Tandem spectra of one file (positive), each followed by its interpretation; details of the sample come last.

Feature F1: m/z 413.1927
74.0963 / 2
177.0518 / 4 C8H10NaO3+
182.1172 / 3
198.1122 / 2
214.1069 / 5
241.1197 / 3 C14H18NaO2+ (loss of C8H12O4)
247.0937 / 2 C12H16NaO4+ (loss of C10H14O2)
259.1299 / 20 C14H20NaO3+ (loss of C8H10O3)
395.1814 / 2 C22H28NaO5+ (loss of H2O)
413.1924 / 100 C22H30NaO6+ (precursor)
Annotation?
Ion formula probably C22H30NaO6+. tR 4.2 min.

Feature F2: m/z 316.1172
120.0441 / 76 C7H6NO+ (loss of C10H12O4)
133.0645 / 16 C9H9O+ (loss of C8H9NO4)
138.0546 / 72 C7H8NO2+ (loss of C10H10O3)
149.0594 / 100 C9H9O2+ (loss of C8H9NO3)
150.0538 / 15 C8H8NO2+ (loss of C9H10O3)
179.0699 / 42 C10H11O3+ (loss of C7H7NO2)
186.0545 / 23 C11H8NO2+ (loss of C6H10O3)
204.0650 / 24 C11H10NO3+ (loss of C6H8O2)
255.1125 / 15
297.1225 / 13
What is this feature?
C17H18NO5+; most likely C17H17NO5 as [M+H]+. No structure assigned. tR 4.2 min.

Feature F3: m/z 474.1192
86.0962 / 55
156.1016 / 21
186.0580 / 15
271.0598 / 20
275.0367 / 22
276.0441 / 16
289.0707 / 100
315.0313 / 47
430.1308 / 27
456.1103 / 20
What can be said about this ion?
Precursor loses CO2 to 430.1308. Small ions: 156.1016 C8H14NO2+, 86.0962 C5H12N+. Possible markers: 86.0962 (leucine or isoleucine immonium). tR 4.2 min.

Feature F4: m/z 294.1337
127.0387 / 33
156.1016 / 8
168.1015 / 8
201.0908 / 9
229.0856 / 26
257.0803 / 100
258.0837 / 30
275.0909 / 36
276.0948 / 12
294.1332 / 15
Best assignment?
Ion formula probably C15H20NO5+. Much of the strong signal is not assigned to this ion. tR 4.2 min.

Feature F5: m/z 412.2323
109.1010 / 38 C8H13+
145.1009 / 40 C11H13+
182.1173 / 68 C10H16NO2+
187.1477 / 36 C14H19+
214.1068 / 100 C10H16NO4+ (loss of C11H18O3)
259.1299 / 66
341.1732 / 40 C21H25O4+ (loss of H9NO3)
359.1841 / 54 C21H27O5+ (loss of 2 H2O + NH3)
377.1940 / 32 C21H29O6+ (loss of H2O + NH3)
412.2324 / 47 C21H34NO7+ (precursor)
What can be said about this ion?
Ion formula C21H34NO7+; adduct and structure open. A better scan would help confirm this. tR 4.2 min.

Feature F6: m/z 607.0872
231.0648 / 14 C13H11O4+
271.0594 / 18 C15H11O5+
275.0352 / 15
287.0546 / 34 C15H11O6+
288.0618 / 49 C15H12O6+•
289.0698 / 100 C15H13O6+
291.0313 / 23 C14H11O5S+
303.0299 / 16
319.0261 / 51 C15H11O6S+
321.0418 / 20 C15H13O6S+
Annotation?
Ion formula probably C30H23O12S+. tR 4.3 min.

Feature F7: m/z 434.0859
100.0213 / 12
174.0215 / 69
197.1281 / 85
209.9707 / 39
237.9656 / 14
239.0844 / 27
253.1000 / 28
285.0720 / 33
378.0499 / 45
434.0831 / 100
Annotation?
No annotation. tR 4.3 min.

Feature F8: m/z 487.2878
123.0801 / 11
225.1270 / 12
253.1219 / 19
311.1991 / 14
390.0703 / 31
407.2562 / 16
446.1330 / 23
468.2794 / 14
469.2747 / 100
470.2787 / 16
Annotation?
Small ions: 123.0801 C8H11O+. tR 4.3 min.

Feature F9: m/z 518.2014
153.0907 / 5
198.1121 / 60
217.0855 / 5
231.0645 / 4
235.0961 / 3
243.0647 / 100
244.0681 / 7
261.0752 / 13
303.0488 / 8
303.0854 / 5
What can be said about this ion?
Formula candidates: C26H32NO10+ (score 0.81, explains 89%). Under C26H32NO10+: fragment formulas: 303.0854 C16H15O6+, 303.0488 C15H11O7+, 261.0752 C14H13O5+, 243.0647 C14H11O4+, 217.0855 C13H13O3+, 198.1121 C10H16NO3+, 153.0907 C9H13O2+. tR 4.3 min.

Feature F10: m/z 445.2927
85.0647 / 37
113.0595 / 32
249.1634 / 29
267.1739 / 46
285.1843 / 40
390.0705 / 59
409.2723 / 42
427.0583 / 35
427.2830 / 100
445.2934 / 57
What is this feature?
Precursor loses H2O to 427.2830, 2 H2O to 409.2723. Small ions: 113.0595 C6H9O2+, 85.0647 C5H9O+. tR 4.3 min.

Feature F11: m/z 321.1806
86.0962 / 26 C5H12N+
120.0805 / 11 C8H10N+
154.0859 / 7 C8H12NO2+ (loss of C9H13NO2)
162.0908 / 10 C10H12NO+ (loss of C7H13NO3)
190.0859 / 12 C11H12NO2+ (loss of C6H13NO2)
218.0807 / 10 C12H12NO3+ (loss of C5H13NO)
231.0647 / 16
243.0646 / 16
303.1696 / 25 C17H23N2O3+ (loss of H2O)
321.1801 / 100 C17H25N2O4+ (precursor)
What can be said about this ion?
C17H25N2O4+; most likely C17H24N2O4 as [M+H]+. No structure assigned. A better scan would help confirm this. tR 4.3 min.
Chance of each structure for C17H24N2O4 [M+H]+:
32% CC(=O)NC(Cc1ccccc1)C(=O)NC(CC(C)C)C(=O)O
6% CC(=O)NC(CC(C)C)C(=O)NC(Cc1ccccc1)C(=O)O
62% other

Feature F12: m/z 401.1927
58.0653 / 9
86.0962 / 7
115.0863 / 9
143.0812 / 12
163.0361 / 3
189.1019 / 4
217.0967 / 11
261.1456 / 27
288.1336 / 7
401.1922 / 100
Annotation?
Small ions: 143.0812 C6H11N2O2+, 115.0863 C5H11N2O+, 86.0962 C5H12N+, 58.0653 C3H8N+. Possible markers: 86.0962 (leucine or isoleucine immonium). Formula candidates: C19H25N6O4+ (score 0.50, explains 96%). tR 4.3 min.

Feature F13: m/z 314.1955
155.0699 / 27 C8H11O3+ (loss of C8H17NO2)
173.0957 / 41
215.1426 / 36 C15H19O+ (loss of CH9NO4)
233.1531 / 71 C15H21O2+ (loss of CH7NO3)
243.1375 / 55 C16H19O2+ (loss of H9NO3)
251.1636 / 74 C15H23O3+ (loss of CH5NO2)
261.1479 / 82 C16H21O3+ (loss of 2 H2O + NH3)
272.0912 / 100
279.1582 / 26 C16H23O4+ (loss of H2O + NH3)
297.1685 / 22 C16H25O5+ (loss of NH3)
Annotation?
C16H28NO5+; most likely C16H24O5 as [M+NH4]+. No structure assigned. tR 4.3 min.

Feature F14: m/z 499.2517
140.0315 / 13 C4H7NNaO3+
207.0735 / 17 C8H12N2NaO3+
225.0839 / 35 C8H14N2NaO4+
338.1674 / 100 C14H25N3NaO5+ (loss of C10H11NO)
339.1705 / 9
499.2514 / 22 C24H36N4NaO6+ (precursor)
What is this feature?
Ion formula probably C24H36N4NaO6+. tR 4.3 min.

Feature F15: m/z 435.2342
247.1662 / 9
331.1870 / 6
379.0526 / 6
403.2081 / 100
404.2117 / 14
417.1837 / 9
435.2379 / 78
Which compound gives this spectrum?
Precursor loses CH4O to 403.2081. tR 4.3 min.

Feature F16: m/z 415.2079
58.0653 / 13
171.1487 / 3
177.0518 / 3 C8H10NaO3+
243.1350 / 6 C14H20NaO2+ (loss of C8H12O4)
247.0937 / 3 C12H16NaO4+ (loss of C10H16O2)
256.1801 / 3 C16H25NaO+•
261.1455 / 20 C14H22NaO3+ (loss of C8H10O3)
312.1698 / 7 C18H25NaO3+•
319.1529 / 3 C18H23O5+ (loss of C4H9NaO)
415.2085 / 100 C22H32NaO6+ (precursor)
What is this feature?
C22H32NaO6+; most likely C22H32O6 as [M+Na]+. No structure assigned. A better scan would help confirm this. tR 4.3 min.

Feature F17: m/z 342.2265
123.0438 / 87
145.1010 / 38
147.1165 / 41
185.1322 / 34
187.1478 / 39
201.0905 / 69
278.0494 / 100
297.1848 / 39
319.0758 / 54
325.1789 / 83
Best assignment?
Ion formula C18H32NO5+; adduct and structure open. A better scan would help confirm this. tR 4.3 min.

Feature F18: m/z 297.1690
97.1010 / 40 C7H13+
155.0699 / 56 C8H11O3+ (loss of C8H14O2)
173.0957 / 86
173.1320 / 44 C13H17+ (loss of C3H8O5)
185.0918 / 47
215.1426 / 54 C15H19O+ (loss of CH6O4)
233.1531 / 100 C15H21O2+ (loss of CH2O2 + H2O)
243.1375 / 68 C16H19O2+ (loss of 3 H2O)
251.1633 / 99 C15H23O3+ (loss of CH2O2)
261.1476 / 62 C16H21O3+ (loss of 2 H2O)
Identity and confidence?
C16H25O5+; most likely C16H24O5 as [M+H]+. No structure assigned. tR 4.3 min.

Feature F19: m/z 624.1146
271.0595 / 4
275.0350 / 5
287.0544 / 9 C15H11O6+
288.0620 / 29 C15H12O6+•
289.0698 / 100 C15H13O6+
290.0732 / 7
291.0314 / 5 C14H11O5S+
303.0310 / 16 C15H11O5S+
319.0262 / 23 C15H11O6S+
321.0418 / 17 C15H13O6S+
Which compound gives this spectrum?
C30H26NO12S+; most likely C30H22O12S as [M+NH4]+. No structure assigned. tR 4.3 min.

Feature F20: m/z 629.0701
293.0414 / 7
297.0176 / 7
309.0363 / 21
310.0439 / 100
311.0508 / 33 C21H11OS+
313.0132 / 14
337.0132 / 6
341.0080 / 7
355.0236 / 13
629.0697 / 16 C30H22NaO12S+ (precursor)
Identity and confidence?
Ion formula probably C30H22NaO12S+. tR 4.3 min.

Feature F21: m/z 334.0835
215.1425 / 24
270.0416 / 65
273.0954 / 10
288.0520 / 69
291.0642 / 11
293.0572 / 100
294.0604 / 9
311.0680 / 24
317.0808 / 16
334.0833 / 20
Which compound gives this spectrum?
Not annotated. tR 4.3 min.

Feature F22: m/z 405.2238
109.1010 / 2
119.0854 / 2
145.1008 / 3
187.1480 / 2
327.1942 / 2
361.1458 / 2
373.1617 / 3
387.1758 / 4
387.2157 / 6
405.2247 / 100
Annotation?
Small ions: 145.1008 C11H13+, 119.0854 C9H11+, 109.1010 C8H13+. tR 4.3 min.

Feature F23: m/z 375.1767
143.0312 / 2 C4H8NaO4+
181.0466 / 1 C7H10NaO4+ (loss of C12H18O2)
217.1581 / 2 C15H21O+ (loss of C4H7NaO5)
311.1609 / 5 C18H24NaO3+ (loss of CH2O2 + H2O)
329.1714 / 13 C18H26NaO4+ (loss of CH2O2)
330.1750 / 2
357.1663 / 8 C19H26NaO5+ (loss of H2O)
358.0368 / 3
358.1698 / 1
375.1766 / 100 C19H28NaO6+ (precursor)
What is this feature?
Ion formula probably C19H28NaO6+. tR 4.4 min.

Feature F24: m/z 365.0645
123.0438 / 5
212.0444 / 4
290.0564 / 5 C18H10O4+•
303.0641 / 6 C19H11O4+ (loss of CH2O3)
319.0591 / 22 C19H11O5+ (loss of CH2O2)
329.2101 / 8
347.0540 / 40 C20H11O6+ (loss of H2O)
347.2200 / 7
348.0573 / 5
365.0644 / 100 C20H13O7+ (precursor)
What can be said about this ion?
C20H13O7+; most likely C20H12O7 as [M+H]+. No structure assigned. tR 4.4 min.
Chance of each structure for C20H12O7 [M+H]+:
22% Gallein, O=C1OC2(c3ccccc31)c1ccc(O)c(O)c1Oc1c2ccc(O)c1O
14% O=C1C=Cc2c3ccc(O)c4c3c(c3ccc(O)c1c23)C(O)C(C(=O)O)O4
8% O=C1OC2(c3ccc(O)cc31)c1cccc(O)c1Oc1c2ccc(O)c1O
6% O=C1OC2(c3ccccc31)c1c(O)cc(O)cc1Oc1cc(O)cc(O)c12
6% O=C1C=Cc2c3ccc(O)c4c3c(c3ccc(O)c1c23)CC(O)(C(=O)O)O4
44% other

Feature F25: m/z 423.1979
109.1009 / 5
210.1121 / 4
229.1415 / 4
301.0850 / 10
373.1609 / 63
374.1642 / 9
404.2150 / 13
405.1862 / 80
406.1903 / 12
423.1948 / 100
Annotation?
Small ions: 109.1009 C8H13+. tR 4.4 min.

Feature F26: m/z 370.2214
87.0439 / 19 C4H7O2+
103.0388 / 18 C4H7O3+
145.1009 / 9 C11H13+
147.1164 / 27 C11H15+
187.1477 / 14 C14H19+ (loss of C5H13NO6)
197.1320 / 29 C15H17+ (loss of C4H15NO6)
199.1476 / 9 C15H19+ (loss of C4H13NO6)
215.1425 / 100
335.1840 / 15 C19H27O5+ (loss of H2O + NH3)
352.1172 / 8
Best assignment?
Ion formula probably C19H32NO6+. tR 4.4 min.

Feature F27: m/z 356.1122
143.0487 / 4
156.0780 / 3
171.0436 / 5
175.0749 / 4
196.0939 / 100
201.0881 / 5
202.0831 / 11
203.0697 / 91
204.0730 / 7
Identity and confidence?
Ion formula C19H18NO6+; adduct and structure open. tR 4.4 min.

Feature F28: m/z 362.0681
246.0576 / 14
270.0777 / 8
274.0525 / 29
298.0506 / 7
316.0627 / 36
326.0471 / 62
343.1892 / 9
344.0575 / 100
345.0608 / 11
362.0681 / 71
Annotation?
Reads as iron adduct ion (FeC16H20NO5+). tR 4.4 min.

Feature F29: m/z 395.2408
85.0282 / 74 C4H5O2+
109.1009 / 84 C8H13+
119.0853 / 66 C9H11+
145.1008 / 91 C11H13+
157.0492 / 67 C7H9O4+
187.1477 / 70 C14H19+
198.1122 / 72
251.1748 / 100
349.0368 / 73
395.2430 / 99 C22H35O6+ (precursor)
Best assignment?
C22H35O6+; most likely C22H34O6 as [M+H]+. No structure assigned. A better scan would help confirm this. tR 4.4 min.

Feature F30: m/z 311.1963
69.0698 / 5 C5H9+
81.0697 / 6 C6H9+
86.0962 / 42 C5H12N+
99.0802 / 6 C6H11O+
138.1275 / 6 C9H16N+ (loss of C7H11NO4)
220.1691 / 24 C14H22NO+ (loss of C2H5NO3)
265.1905 / 53 C15H25N2O2+ (loss of CH2O2)
266.1743 / 11 C15H24NO3+ (loss of CH3NO)
283.2007 / 6 C15H27N2O3+ (loss of CO)
311.1957 / 100 C16H27N2O4+ (precursor)
Identity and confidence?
Ion formula probably C16H27N2O4+. A better scan would help confirm this. tR 4.4 min.

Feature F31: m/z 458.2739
173.0957 / 54 C12H13O+
229.1581 / 47 C16H21O+
261.1842 / 44 C17H25O2+ (loss of C6H15NO6)
289.1790 / 43
309.1842 / 61 C21H25O2+ (loss of C2H15NO6)
327.1945 / 66 C21H27O3+ (loss of C2H13NO5)
387.2162 / 33 C23H31O5+ (loss of H9NO3)
405.2305 / 66
423.2516 / 100
441.2617 / 49
Identity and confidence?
C23H40NO8+; most likely C23H36O8 as [M+NH4]+. No structure assigned. tR 4.4 min.

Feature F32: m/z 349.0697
287.1633 / 2
289.0488 / 8
302.0564 / 2
303.0642 / 56 C19H11O4+ (loss of CH2O2)
304.0676 / 7
321.0747 / 6 C19H13O5+ (loss of CO)
331.0591 / 8 C20H11O5+ (loss of H2O)
349.0695 / 100 C20H13O6+ (precursor)
What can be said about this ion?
C20H13O6+; most likely C20H12O6 as [M+H]+. No structure assigned. tR 4.4 min.
Chance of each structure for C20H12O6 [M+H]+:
18% O=c1ccc2c3c4c(c(O)cc3c3ccc(O)c1c3-2)C(O)C1OC1C=4O
4% Daldinone B, O=C1C(O)c2c(O)cc3c(c2C2OC12)-c1ccc(O)c2c(O)ccc-3c12
4% Altertoxin III, O=C1c2c(O)ccc3c2C(c2ccc(O)c4c2C3C2OC2C4=O)C2OC12
4% O=C1c2c(O)ccc3c2C(C2OC12)C1c2c-3ccc(O)c2C(=O)C2OC21 (in silico)
70% other

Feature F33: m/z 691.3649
156.0780 / 3
196.0939 / 100 C8H15NNaO3+
197.0974 / 5
202.0833 / 14 C10H13NNaO2+
357.1773 / 56
358.1806 / 6
Which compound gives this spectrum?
Ion formula probably C36H52N4NaO8+. Likely class: Carboxylic acids and derivatives. tR 4.4 min.

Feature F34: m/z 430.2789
109.1010 / 26 C8H13+
145.1009 / 40 C11H13+
159.1164 / 32 C12H15+
170.1172 / 28 C9H16NO2+
187.1478 / 55 C14H19+
205.1583 / 30 C14H21O+
214.1070 / 100 C10H16NO4+
327.1945 / 29 C21H27O3+ (loss of CH13NO4)
345.2052 / 49 C21H29O4+ (loss of CH11NO3)
412.2839 / 70
Which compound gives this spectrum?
Ion formula probably C22H40NO7+. A better scan would help confirm this. tR 4.4 min.

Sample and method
Sample origin: Alternaria
MS platform: Q Exactive
Method: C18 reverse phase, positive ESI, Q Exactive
Extract: ethyl acetate
Time: 3 weeks
Material: fungal culture extract
Dataset: Chemical and Genetic Fungal Diversity
Accession: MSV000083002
